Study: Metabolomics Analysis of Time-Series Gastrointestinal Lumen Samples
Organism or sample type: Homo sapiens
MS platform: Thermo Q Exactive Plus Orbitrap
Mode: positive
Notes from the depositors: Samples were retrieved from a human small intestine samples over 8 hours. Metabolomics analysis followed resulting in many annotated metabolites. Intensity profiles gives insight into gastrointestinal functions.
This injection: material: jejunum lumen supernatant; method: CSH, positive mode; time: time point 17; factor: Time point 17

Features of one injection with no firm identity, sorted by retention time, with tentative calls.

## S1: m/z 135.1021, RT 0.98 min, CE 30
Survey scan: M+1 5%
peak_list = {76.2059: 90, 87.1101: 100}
Ion formula C6H15O3+; adduct and structure open. A better scan would help confirm this. Some main peaks are unassigned, so the spectrum may be mixed.

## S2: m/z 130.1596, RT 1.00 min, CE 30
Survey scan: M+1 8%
peak_list = {74.0968: (5, "C4H12N+ (loss of C4H8)"), 88.1125: (79, "C5H14N+ (loss of C3H6)"), 130.1596: (100, "precursor")}
Ion formula C8H20N+; adduct and structure open. Likely class: Organonitrogen compounds.

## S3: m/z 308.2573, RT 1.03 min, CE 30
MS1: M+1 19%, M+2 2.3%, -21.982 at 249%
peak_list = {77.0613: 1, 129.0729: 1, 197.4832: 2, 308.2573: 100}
Ion formula C17H35NNaO2+; adduct and structure open. This ion alone may not settle the call.

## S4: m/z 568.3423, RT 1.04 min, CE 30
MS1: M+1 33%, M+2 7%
peak_list = {86.0967: (11, "C5H12N+"), 104.1075: 2, 125.0004: (5, "C2H6O4P+"), 184.0740: (100, "C5H15NO4P+"), 568.3423: (3, "precursor")}
Likely the lipid LPC 22:6 (C30H50NO7P, [M+H]+).

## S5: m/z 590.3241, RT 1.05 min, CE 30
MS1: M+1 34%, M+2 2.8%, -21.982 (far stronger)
peak_list = {71.0733: 3, 79.0547: 3, 81.0701: (6, "C6H9+"), 86.0967: (34, "C5H12N+"), 91.0546: (7, "C7H7+"), 93.0702: (10, "C7H9+"), 95.0860: 3, 104.1073: 4, 105.0704: 3, 107.0859: 3, 131.0864: 2, 145.1015: 2, 146.9823: (100, "C2H5NaO4P+"), 171.8393: 2, 191.0228: 1, 385.2759: (21, "C25H37O3+"), 407.2574: 30, 525.8642: 2, 531.2499: (93, "C27H41NaO7P+ (loss of C3H9N)"), 590.3234: (49, "precursor")}
A weak lead: LPC 22:6, C30H50NO7P, [M+Na]+.

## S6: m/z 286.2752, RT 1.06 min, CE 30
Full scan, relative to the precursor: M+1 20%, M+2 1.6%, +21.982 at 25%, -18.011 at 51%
peak_list = {71.0859: 2, 79.0544: 2, 81.0702: 4, 82.0652: 1, 83.0856: 3, 86.0600: 1, 93.0698: 2, 95.0857: (4, "C7H11+"), 97.1014: 2, 107.0858: 1, 109.1014: 1, 121.1014: 2, 135.1168: 1, 197.1909: 2, 238.2538: (14, "C16H32N+ (loss of CH4O2)"), 250.2539: (10, "C17H32N+ (loss of 2 H2O)"), 268.2644: (100, "C17H34NO+ (loss of H2O)")}
Ion C17H36NO2+, likely [M+H]+ of C17H35NO2; structure open. Likely class: Organooxygen compounds.

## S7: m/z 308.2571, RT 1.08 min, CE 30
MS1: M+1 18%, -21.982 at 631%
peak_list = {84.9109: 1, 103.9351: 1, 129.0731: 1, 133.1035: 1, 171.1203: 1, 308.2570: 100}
Ion formula C17H35NNaO2+; adduct and structure open. This ion alone may not settle the call.

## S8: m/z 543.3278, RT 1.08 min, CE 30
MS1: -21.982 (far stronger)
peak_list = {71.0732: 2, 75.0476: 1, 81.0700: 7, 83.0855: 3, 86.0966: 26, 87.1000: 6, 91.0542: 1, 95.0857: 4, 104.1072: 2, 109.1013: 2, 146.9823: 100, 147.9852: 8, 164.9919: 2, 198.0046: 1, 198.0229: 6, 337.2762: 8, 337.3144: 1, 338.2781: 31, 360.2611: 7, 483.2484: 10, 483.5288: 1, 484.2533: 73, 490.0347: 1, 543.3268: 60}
Likely the lipid LPC 18:2 (C26H50NO7P, [M+Na]+). The selected precursor is its M+1 isotope peak.
